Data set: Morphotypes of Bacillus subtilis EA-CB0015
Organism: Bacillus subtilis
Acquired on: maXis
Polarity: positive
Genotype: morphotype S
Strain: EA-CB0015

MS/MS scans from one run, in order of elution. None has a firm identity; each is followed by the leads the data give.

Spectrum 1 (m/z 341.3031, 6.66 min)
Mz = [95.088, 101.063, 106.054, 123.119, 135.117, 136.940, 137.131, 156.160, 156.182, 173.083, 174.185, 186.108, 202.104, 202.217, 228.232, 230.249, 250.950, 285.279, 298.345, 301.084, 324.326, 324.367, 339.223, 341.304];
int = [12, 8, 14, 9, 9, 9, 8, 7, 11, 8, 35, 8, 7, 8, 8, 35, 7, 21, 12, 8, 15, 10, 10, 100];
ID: Small ions: 135.117 C10H15+.

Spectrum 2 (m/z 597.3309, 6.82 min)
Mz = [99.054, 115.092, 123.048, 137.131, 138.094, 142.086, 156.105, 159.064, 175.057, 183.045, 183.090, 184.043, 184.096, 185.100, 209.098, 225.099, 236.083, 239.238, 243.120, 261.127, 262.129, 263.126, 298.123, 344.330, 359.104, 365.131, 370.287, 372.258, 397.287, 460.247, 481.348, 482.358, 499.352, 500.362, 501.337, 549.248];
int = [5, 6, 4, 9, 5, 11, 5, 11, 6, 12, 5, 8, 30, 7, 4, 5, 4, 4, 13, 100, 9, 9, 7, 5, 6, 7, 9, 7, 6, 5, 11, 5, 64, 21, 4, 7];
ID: Tentatively hexadecanoyl-4'-phosphopantetheine, CCCCCCCCCCCCCCCC(=O)SCCNC(=O)CCNC(=O)C(O)C(C)(C)COP(=O)(O)O or a related isomer (C27H53N2O8PS, [M+H]+).
Peak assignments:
m/z 123.048 C4H11O2S+
m/z 137.131 C10H17+
m/z 142.086 C7H12NO2+
m/z 175.057 C11H11S+
m/z 183.090 C5H16N2O3P+
m/z 184.043 C8H10NO2S+
m/z 184.096 C9H14NO3+
m/z 239.238 C16H31O+
m/z 359.104 C11H24N2O7PS+
m/z 365.131 C14H26N2O5PS+
m/z 372.258 C20H38NO3S+
m/z 499.352 C23H52N2O7P+ (C4H2OS lost)
Chance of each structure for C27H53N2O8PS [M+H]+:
hexadecanoyl-4'-phosphopantetheine, CCCCCCCCCCCCCCCC(=O)SCCNC(=O)CCNC(=O)C(O)C(C)(C)COP(=O)(O)O 0.60
not listed 0.40

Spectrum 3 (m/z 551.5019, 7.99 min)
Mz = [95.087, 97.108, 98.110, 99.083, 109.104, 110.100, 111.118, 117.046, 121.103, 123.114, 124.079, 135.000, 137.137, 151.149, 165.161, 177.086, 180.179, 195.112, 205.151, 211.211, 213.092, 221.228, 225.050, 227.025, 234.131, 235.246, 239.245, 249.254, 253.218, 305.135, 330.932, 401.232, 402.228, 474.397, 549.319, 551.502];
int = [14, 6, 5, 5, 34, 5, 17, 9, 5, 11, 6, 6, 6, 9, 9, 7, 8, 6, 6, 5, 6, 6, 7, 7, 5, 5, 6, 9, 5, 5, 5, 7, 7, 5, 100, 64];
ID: Best ion formula, uncertain: C35H67O4+.

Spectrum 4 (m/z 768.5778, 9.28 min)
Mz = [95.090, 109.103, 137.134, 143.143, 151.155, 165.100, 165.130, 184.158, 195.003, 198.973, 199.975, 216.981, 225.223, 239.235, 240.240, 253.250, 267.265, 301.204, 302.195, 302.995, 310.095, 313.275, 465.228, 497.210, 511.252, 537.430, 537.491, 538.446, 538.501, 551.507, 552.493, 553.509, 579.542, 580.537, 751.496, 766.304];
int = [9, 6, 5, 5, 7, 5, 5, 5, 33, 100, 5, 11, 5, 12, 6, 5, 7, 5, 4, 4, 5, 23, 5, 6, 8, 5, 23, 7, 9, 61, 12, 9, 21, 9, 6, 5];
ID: Best ion formula, uncertain: C40H83NO10P+. A better scan would help confirm this.

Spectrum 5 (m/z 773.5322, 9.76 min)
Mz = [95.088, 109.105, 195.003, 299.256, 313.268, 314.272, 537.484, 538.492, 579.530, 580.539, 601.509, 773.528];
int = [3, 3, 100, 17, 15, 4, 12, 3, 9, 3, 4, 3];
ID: Best ion formula, uncertain: C40H79NaO10P+.
Peak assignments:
m/z 195.003 C3H9NaO6P+
m/z 773.528 C40H79NaO10P+ (precursor)

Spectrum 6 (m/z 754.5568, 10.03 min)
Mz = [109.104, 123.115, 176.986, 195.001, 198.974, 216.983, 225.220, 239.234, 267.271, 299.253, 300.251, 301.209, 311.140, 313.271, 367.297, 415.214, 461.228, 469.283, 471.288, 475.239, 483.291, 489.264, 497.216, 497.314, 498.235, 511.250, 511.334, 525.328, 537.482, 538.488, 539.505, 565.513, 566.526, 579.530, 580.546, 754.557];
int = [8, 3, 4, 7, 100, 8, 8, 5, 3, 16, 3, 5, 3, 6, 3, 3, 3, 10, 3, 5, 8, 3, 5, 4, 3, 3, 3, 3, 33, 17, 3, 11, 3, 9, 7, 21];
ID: Best ion formula, uncertain: C39H81NO10P+. Another ion of the same compound would help confirm this.
